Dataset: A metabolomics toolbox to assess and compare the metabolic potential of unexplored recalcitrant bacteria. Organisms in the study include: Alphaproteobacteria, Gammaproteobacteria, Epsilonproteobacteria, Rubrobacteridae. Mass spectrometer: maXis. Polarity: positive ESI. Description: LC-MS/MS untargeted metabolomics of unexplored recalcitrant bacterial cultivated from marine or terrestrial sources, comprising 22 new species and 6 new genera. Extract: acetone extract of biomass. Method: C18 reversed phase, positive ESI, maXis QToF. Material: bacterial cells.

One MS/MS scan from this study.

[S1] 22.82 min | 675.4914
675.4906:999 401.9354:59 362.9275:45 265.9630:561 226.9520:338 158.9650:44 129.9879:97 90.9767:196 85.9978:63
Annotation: Composition C37H68N2NaO7+; not identified further. A better scan would help confirm this. Some main peaks are unassigned, so the spectrum may be mixed.
